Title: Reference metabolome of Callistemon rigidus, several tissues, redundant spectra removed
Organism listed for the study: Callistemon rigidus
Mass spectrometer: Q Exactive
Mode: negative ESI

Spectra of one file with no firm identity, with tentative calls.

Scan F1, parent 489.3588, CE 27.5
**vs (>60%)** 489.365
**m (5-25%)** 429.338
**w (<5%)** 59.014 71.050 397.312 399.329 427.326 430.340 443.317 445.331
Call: Precursor loses C2H6O to 443.317, C2H4O2 to 429.338. Tentative formulas, best first: C30H49O5-, score 0.89. If C30H49O5-: fragments: 429.338 C28H45O3-, 71.050 C4H7O-. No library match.

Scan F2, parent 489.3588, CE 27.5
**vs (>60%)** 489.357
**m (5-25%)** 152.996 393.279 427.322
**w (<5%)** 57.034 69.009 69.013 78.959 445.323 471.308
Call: Fragment formulas: 427.322 C28H43O3-, 393.279 C27H37O2-, 57.034 C3H5O-. Tentative composition C30H49O5-. (p = 0.87)

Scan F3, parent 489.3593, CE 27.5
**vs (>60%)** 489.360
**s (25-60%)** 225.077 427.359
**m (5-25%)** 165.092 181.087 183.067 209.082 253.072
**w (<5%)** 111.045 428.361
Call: Assigned ions: 427.359 C29H47O2-, 225.077 C11H13O5-, 209.082 C11H13O4-, 183.067 C9H11O4-, 181.087 C10H13O3-, 165.092 C10H13O2-. Tentative composition C30H49O5-. (p = 0.83)

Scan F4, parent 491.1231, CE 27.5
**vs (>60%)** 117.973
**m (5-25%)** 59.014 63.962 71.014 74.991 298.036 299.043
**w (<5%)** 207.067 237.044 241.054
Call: Small ions: 71.014 C3H3O2-, 59.014 C2H3O2-. Tentative formulas, best first: C20H27O12S-, score 0.60. Top candidate: [M-H]- of C20H28O12S. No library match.

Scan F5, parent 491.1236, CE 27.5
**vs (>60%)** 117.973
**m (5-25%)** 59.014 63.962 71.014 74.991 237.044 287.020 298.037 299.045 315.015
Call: Small ions: 71.014 C3H3O2-, 59.014 C2H3O2-. Tentative formulas, best first: C20H27O12S-, score 0.20; C21H23N4O8S-, score 0.08. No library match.

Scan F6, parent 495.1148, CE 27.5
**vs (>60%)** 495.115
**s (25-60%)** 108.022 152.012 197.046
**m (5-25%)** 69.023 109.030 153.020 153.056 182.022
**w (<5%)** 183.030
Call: Tentatively COc1cc(C(=O)OCC2OC(Oc3ccc(O)c(C(=O)O)c3)C(O)C(O)C2O)cc(OC)c1O or a related isomer (C22H24O13, [M-H]-). Likely class: Tannins. (p = 0.60).
Ranked candidates for C22H24O13 [M-H]-: COc1cc(C(=O)OCC2OC(Oc3ccc(O)c(C(=O)O)c3)C(O)C(O)C2O)cc(OC)c1O 0.60; none of these 0.40

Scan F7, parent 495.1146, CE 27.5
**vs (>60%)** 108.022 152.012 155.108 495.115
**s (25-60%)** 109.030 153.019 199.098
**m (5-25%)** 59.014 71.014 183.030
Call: Tentatively COc1cc(C(=O)OCC2OC(Oc3ccc(O)c(C(=O)O)c3)C(O)C(O)C2O)cc(OC)c1O or a related isomer (C22H24O13, [M-H]-). Likely class: Tannins. (p = 0.59).
Ranked candidates for C22H24O13 [M-H]-: COc1cc(C(=O)OCC2OC(Oc3ccc(O)c(C(=O)O)c3)C(O)C(O)C2O)cc(OC)c1O 0.59; none of these 0.41

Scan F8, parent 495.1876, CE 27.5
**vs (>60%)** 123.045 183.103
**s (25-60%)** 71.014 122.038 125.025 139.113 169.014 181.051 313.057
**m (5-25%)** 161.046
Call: Likely formula C24H32O11 ([M-H]-, ion C24H31O11-). (p = 0.77)

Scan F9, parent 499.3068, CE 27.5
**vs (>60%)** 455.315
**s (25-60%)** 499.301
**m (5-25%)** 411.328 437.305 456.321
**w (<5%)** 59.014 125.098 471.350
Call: Assigned ions: 411.328 C28H43O2-, 59.014 C2H3O2-. Composition C30H43O6-; not identified further.

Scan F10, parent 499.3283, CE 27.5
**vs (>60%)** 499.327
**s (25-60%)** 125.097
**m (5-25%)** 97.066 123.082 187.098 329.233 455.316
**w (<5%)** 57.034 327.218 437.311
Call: Small ions: 125.097 C8H13O-, 123.082 C8H11O-, 97.066 C6H9O-, 57.034 C3H5O-. Tentative formulas, best first: C28H43N4O4-, score 0.19. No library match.

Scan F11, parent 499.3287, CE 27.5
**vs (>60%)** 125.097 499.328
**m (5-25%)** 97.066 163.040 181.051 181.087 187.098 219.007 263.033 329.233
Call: Tentative formulas, best first: C27H47O8-, score 0.52; C28H43N4O4-, score 0.11. If C27H47O8-: fragment formulas: 181.087 C10H13O3-, 125.097 C8H13O-. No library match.

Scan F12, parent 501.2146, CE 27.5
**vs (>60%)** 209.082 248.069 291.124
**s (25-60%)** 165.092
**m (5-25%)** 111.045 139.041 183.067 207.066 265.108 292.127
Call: Tentative formulas, best first: C27H33O9-, score 0.61; C28H29N4O5-, score 0.37. Top candidate: [M-H]- of C27H34O9. If C27H33O9-: main product ions: 291.124 C16H19O5-, 209.082 C11H13O4-. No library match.

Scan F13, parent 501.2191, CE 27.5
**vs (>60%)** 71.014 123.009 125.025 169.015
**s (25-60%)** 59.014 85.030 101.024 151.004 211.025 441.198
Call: Precursor loses C2H4O2 to 441.198. Tentative composition C20H37O14-. (p = 0.84)

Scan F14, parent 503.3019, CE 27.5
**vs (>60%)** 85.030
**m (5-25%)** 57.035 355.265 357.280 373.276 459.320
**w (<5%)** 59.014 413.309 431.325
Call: Tentative composition C29H43O7-. (p = 0.79)

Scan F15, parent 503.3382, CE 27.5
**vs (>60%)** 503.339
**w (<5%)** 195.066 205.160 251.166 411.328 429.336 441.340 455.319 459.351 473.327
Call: Precursor loses CH2O to 473.327. Composition C30H47O6-; not identified further. Likely class: Prenol lipids. (p = 1.00)

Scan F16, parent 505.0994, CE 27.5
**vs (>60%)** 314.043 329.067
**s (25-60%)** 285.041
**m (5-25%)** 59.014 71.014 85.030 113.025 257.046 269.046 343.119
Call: Precursor loses C6H8O6 to 329.067. Fragment formulas: 329.067 C17H13O7-, 285.041 C15H9O6-, 269.046 C15H9O5-. [M-H]- of C23H22O13; probably 7-GlcA tricin, COc1cc(-c2cc(=O)c3c(O)cc(OC4OC(C(=O)O)C(O)C(O)C4O)cc3o2)cc(OC)c1O or a near isomer. Likely class: Flavonoids. (p = 0.84).
Ranked candidates for C23H22O13 [M-H]-: 7-GlcA tricin, COc1cc(-c2cc(=O)c3c(O)cc(OC4OC(C(=O)O)C(O)C(O)C4O)cc3o2)cc(OC)c1O 0.20; none of these 0.80

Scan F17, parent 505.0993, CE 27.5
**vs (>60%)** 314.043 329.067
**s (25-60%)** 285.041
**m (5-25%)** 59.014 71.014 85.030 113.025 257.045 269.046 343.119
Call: Precursor loses C6H8O6 to 329.067. Peaks explained: 329.067 C17H13O7-, 285.041 C15H9O6-, 269.046 C15H9O5-, 257.045 C14H9O5-, 113.025 C5H5O3-, 71.014 C3H3O2-. [M-H]- of C23H22O13; probably 7-GlcA tricin, COc1cc(-c2cc(=O)c3c(O)cc(OC4OC(C(=O)O)C(O)C(O)C4O)cc3o2)cc(OC)c1O or a near isomer. Likely class: Flavonoids. (p = 0.84).
Ranked candidates for C23H22O13 [M-H]-: 7-GlcA tricin, COc1cc(-c2cc(=O)c3c(O)cc(OC4OC(C(=O)O)C(O)C(O)C4O)cc3o2)cc(OC)c1O 0.20; none of these 0.80

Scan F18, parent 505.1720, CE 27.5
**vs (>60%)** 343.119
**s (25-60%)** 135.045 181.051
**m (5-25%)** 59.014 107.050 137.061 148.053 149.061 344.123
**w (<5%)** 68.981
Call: Precursor loses C6H10O5 to 343.119. Likely formula C25H30O11 ([M-H]-, ion C25H29O11-). (p = 0.77)

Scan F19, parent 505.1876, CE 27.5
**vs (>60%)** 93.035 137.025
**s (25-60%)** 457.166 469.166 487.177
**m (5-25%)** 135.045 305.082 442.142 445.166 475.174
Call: Precursor loses H2O to 487.177, 2 H2O to 469.166, C2H4O2 to 445.166. Tentative composition C29H29O8-. (p = 0.84)

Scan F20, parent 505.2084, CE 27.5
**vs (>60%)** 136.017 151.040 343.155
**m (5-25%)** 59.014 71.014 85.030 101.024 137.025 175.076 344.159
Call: Precursor loses C6H10O5 to 343.155. Tentatively COc1cc(C2OC(c3ccc(OC4OC(CO)C(O)C(O)C4O)c(OC)c3)C(C)C2C)ccc1O or a related isomer (C26H34O10, [M-H]-). (p = 0.50).
Ranked candidates for C26H34O10 [M-H]-: COc1cc(C2OC(c3ccc(OC4OC(CO)C(O)C(O)C4O)c(OC)c3)C(C)C2C)ccc1O 0.13; none of these 0.87

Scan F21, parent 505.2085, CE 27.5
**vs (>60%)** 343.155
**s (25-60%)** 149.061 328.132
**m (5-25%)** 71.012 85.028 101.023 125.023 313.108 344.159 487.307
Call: Precursor loses C6H10O5 to 343.155. Peaks explained: 343.155 C20H23O5-, 149.061 C9H9O2-. Likely formula C26H34O10 ([M-H]-, ion C26H33O10-). (p = 0.82)

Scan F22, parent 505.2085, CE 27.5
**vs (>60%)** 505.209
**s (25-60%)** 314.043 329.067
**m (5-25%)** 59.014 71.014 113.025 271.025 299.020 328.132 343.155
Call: Precursor loses C6H10O5 to 343.155. Tentative composition C26H33O10-. (p = 0.89)

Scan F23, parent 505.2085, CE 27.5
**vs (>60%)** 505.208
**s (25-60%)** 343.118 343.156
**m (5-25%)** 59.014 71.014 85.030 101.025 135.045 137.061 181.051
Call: Precursor loses C6H10O5 to 343.156. Likely formula C26H34O10 ([M-H]-, ion C26H33O10-). (p = 0.81)

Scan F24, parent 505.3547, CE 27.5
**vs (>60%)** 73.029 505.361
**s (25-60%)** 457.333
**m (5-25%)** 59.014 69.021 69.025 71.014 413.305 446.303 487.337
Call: Small ions: 73.029 C3H5O2-, 71.014 C3H3O2-, 59.014 C2H3O2-. Tentative formulas, best first: C30H49O6-, score 0.38. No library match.

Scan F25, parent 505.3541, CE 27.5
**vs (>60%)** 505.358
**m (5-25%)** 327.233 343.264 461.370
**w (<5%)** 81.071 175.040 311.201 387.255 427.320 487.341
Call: Small ions: 81.071 C6H9-. No formula scored well. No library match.

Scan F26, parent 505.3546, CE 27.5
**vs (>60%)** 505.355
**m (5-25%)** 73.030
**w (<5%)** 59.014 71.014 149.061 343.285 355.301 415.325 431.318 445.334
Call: Precursor loses C2H4O2 to 445.334. Tentative composition C30H49O6-. (p = 0.51)

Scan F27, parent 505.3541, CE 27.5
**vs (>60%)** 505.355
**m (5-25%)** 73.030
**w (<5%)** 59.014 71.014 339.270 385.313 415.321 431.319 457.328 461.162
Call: Fragment formulas: 385.313 C26H41O2-, 73.030 C3H5O2-, 59.014 C2H3O2-. Tentative composition C30H49O6-. (p = 0.51)

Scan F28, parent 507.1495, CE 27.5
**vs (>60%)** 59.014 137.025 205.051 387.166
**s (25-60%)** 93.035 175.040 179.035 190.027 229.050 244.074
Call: Tentative formulas, best first: C24H27O12-, score 0.51. Top candidate: [M-H]- of C24H28O12. If C24H27O12-: fragments: 229.050 C13H9O4-, 205.051 C11H9O4-, 137.025 C7H5O3-, 59.014 C2H3O2-. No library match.

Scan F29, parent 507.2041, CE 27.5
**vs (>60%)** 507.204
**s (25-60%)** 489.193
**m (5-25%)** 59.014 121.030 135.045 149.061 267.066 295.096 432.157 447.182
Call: Precursor loses H2O to 489.193. Tentative formulas, best first: C29H31O8-, score 0.61; C30H27N4O4-, score 0.39. If C29H31O8-: fragment formulas: 489.193 C29H29O7-, 447.182 C27H27O6-, 267.066 C16H11O4-, 149.061 C9H9O2-, 135.045 C8H7O2-, 121.030 C7H5O2-. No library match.

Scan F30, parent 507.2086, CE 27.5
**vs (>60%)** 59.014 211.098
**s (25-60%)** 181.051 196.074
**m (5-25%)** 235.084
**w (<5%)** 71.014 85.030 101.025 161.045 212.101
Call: Likely formula C20H32O11 ([M+CH3COO]-, ion C22H35O13-). (p = 0.80).
Ranked candidates for C20H32O11 [M+CH3COO]-: COc1cc(OC(CO)COC2OC(CO)C(O)C(O)C2O)c(OC)cc1CCCO 0.27; COc1cc(CCCO)cc(OC)c1OC(CO)COC1OC(CO)C(O)C(O)C1O (in silico) 0.11; none of these 0.62

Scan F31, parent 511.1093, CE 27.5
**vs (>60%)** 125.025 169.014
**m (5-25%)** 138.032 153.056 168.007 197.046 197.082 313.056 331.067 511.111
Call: Likely formula C22H24O14 ([M-H]-, ion C22H23O14-). Likely class: Tannins. (p = 0.97).
Ranked candidates for C22H24O14 [M-H]-: COc1cc(C(=O)O)cc(OC)c1OC1OC(COC(=O)c2cc(O)c(O)c(O)c2)C(O)C(O)C1O (in silico) 0.07; COc1cc(C(=O)OC2OC(COC(=O)c3cc(O)c(O)c(O)c3)C(O)C(O)C2O)cc(OC)c1O (in silico) 0.05; none of these 0.88

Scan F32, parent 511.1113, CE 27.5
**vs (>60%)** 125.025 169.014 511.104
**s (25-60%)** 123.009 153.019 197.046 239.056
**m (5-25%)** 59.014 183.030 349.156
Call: Small ions: 125.025 C6H5O3-, 59.014 C2H3O2-. Tentative formulas, best first: C24H23N4O5S2-, score 0.22. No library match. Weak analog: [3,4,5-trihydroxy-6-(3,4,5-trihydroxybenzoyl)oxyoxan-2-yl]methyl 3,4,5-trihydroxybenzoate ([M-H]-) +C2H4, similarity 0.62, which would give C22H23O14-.

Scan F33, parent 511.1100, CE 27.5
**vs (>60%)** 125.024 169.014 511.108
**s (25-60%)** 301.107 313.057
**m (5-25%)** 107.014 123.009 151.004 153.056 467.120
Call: Precursor loses CO2 to 467.120. Likely formula C22H24O14 ([M-H]-, ion C22H23O14-). Likely class: Tannins. (p = 0.95).
Ranked candidates for C22H24O14 [M-H]-: COc1cc(C(=O)O)cc(OC)c1OC1OC(COC(=O)c2cc(O)c(O)c(O)c2)C(O)C(O)C1O (in silico) 0.07; COc1cc(C(=O)OC2OC(COC(=O)c3cc(O)c(O)c(O)c3)C(O)C(O)C2O)cc(OC)c1O (in silico) 0.05; none of these 0.88

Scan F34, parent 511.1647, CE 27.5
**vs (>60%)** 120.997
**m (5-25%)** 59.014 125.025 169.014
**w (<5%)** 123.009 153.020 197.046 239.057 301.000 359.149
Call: Small ions: 125.025 C6H5O3-, 59.014 C2H3O2-. Tentative formulas, best first: C24H31O10S-, score 0.20. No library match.
